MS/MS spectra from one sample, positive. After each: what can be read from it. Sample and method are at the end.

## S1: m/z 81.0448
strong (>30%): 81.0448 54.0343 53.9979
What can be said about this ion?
Ion formula probably C4H5N2+. Observed at 29.6 min. Collision energy 53.
Chance of each structure for C4H4N2 [M+H]+: Pyrimidine, c1cncnc1 (25%); Pyrazine, c1cnccn1 (8%); Pyridazine, c1ccnnc1 (3%); none of these (64%)
Peak formulas, by exact mass: 54.0343 C3H4N+; 81.0448 precursor

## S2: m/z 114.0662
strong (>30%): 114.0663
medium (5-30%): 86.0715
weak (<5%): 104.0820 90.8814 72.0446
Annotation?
[M+H]+ of C4H7N3O, probably Creatinine, CN1CC(=O)NC1=N. Observed at 29.6 min. Collision energy 53.
Chance of each structure: Creatinine, CN1CC(=O)NC1=N as [M+H]+ (71%); Creatine, CN(CC(=O)O)C(=N)N as [M+H-H2O]+ (5%); none of these (24%)
Peak formulas, by exact mass: 72.0446 C3H6NO+; 86.0715 C3H8N3+; 114.0663 precursor

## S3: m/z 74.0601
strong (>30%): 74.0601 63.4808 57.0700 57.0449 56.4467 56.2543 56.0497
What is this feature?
Ion C3H8NO+, likely [M+H]+ of C3H7NO; structure open. The spectrum may be mixed. Observed at 29.5 min. Collision energy 53.

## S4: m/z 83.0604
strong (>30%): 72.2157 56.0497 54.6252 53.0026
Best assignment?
Ion C4H7N2+, likely [M+H]+ of C4H6N2; structure open. Observed at 29.7 min. Collision energy 53.

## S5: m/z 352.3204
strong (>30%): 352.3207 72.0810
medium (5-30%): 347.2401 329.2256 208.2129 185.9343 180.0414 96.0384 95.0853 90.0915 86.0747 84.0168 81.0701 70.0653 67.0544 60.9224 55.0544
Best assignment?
[M+H]+ of C22H41NO2; a weak lead is 2-(dimethylamino)ethyl (9Z,12Z)-octadeca-9,12-dienoate, CCCCCC=CCC=CCCCCCCCC(=O)OCCN(C)C or something close to it. Observed at 29.6 min. Collision energy 53.
Chance of each structure for C22H41NO2 [M+H]+: 2-(dimethylamino)ethyl (9Z,12Z)-octadeca-9,12-dienoate, CCCCCC=CCC=CCCCCCCCC(=O)OCCN(C)C (52%); N-(1-hydroxybutan-2-yl)octadeca-9,12-dienamide, CCCCCC=CCC=CCCCCCCCC(=O)NC(CC)CO (5%); none of these (43%)
Peak formulas, by exact mass: 55.0544 C4H7+; 67.0544 C5H7+; 70.0653 C4H8N+; 72.0810 C4H10N+; 81.0701 C6H9+; 90.0915 C4H12NO+; 95.0853 C7H11+; 352.3207 precursor

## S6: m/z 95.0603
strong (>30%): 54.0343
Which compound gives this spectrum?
Composition C5H7N2+; not identified further. Observed at 29.6 min. Collision energy 53.
Peak formulas, by exact mass: 54.0343 C3H4N+

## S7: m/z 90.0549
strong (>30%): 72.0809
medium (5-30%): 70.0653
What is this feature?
Composition C3H8NO2+; not identified further. Some main peaks are unassigned, so the spectrum may be mixed. The spectrum may be mixed. Observed at 29.6 min. Collision energy 53.

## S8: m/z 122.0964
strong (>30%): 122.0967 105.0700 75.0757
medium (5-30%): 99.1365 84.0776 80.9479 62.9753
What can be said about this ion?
Composition C8H12N+; not identified further. The spectrum may be mixed. Observed at 29.5 min. Collision energy 53.

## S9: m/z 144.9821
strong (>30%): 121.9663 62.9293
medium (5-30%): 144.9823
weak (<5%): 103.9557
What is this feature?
Likely inorganic or metal-containing ion. Observed at 29.6 min. Collision energy 53.

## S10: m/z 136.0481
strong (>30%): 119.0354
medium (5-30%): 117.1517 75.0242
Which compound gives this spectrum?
Composition C4H7N3NaO+; not identified further. This ion alone may not settle the call. The spectrum may be mixed. Observed at 29.5 min. Collision energy 53.

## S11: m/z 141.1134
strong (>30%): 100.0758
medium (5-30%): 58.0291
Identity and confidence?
Ion formula probably C6H13N4+. Observed at 29.6 min. Collision energy 53.

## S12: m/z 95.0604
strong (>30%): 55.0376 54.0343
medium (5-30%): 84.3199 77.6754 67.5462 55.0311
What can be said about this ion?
Composition C5H7N2+; not identified further. Some main peaks are unassigned, so the spectrum may be mixed. Observed at 29.5 min. Collision energy 53.

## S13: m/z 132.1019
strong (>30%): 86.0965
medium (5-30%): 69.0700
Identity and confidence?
[M+H]+ of C6H13NO2; a weak lead is Leucine, CC(C)CC(N)C(=O)O or something close to it. Likely class: Carboxylic acids and derivatives. Observed at 29.6 min. Collision energy 53.
Chance of each structure for C6H13NO2 [M+H]+: Leucine, CC(C)CC(N)C(=O)O (39%); Isoleucine, CCC(C)C(N)C(=O)O (10%); none of these (51%)
Peak formulas, by exact mass: 69.0700 C5H9+; 86.0965 C5H12N+

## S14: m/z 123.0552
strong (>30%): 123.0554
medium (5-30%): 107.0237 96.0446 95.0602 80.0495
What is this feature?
Ion C6H7N2O+, likely [M+H]+ of C6H6N2O; structure open. Observed at 29.6 min. Collision energy 53.
Chance of each structure for C6H6N2O [M+H]+: Nicotinamide, NC(=O)c1cccnc1 (26%); Isonicotinamide, NC(=O)c1ccncc1 (7%); none of these (67%)
Peak formulas, by exact mass: 80.0495 C5H6N+; 95.0602 C5H7N2+; 96.0446 C5H6NO+; 107.0237 C5H3N2O+; 123.0554 precursor

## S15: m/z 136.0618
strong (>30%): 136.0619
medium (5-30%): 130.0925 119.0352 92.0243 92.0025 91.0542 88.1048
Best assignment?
Composition C5H6N5+; not identified further. Observed at 29.6 min. Collision energy 53.

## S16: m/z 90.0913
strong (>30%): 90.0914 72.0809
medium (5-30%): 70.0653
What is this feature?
[M+H]+ of C4H11NO, probably Dimethylethanolamine, CN(C)CCO. Likely class: Organonitrogen compounds. Observed at 29.6 min. Collision energy 53.
Chance of each structure for C4H11NO [M+H]+: Dimethylethanolamine, CN(C)CCO (77%); none of these (23%)
Peak formulas, by exact mass: 72.0809 C4H10N+; 90.0914 precursor

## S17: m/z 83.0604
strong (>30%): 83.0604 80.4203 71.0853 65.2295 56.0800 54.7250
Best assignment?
Composition C4H7N2+; not identified further. A better scan would help confirm this. Some main peaks are unassigned, so the spectrum may be mixed. Observed at 29.7 min. Collision energy 53.

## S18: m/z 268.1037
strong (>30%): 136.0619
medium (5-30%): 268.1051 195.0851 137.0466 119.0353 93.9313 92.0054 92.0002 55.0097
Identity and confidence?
[M+H]+ of C10H13N5O4, probably Adenosine, Nc1ncnc2c1ncn2C1OC(CO)C(O)C1O. Likely class: Purine nucleosides. Observed at 29.5 min. Collision energy 53.
Chance of each structure for C10H13N5O4 [M+H]+: Adenosine, Nc1ncnc2c1ncn2C1OC(CO)C(O)C1O (81%); none of these (19%)
Peak formulas, by exact mass: 92.0002 C4N2O+•; 119.0353 C5H3N4+; 136.0619 C5H6N5+ protonated adenine; 137.0466 C5H5N4O+; 268.1051 precursor

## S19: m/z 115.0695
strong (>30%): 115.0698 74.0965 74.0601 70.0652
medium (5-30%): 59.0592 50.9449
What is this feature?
Ion formula probably C4H8N3O+. The selected precursor is its M+1 isotope peak. Observed at 29.5 min. Collision energy 53.

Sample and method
MS platform: Thermo Q Exactive Orbitrap
This injection: run type: blank
Project: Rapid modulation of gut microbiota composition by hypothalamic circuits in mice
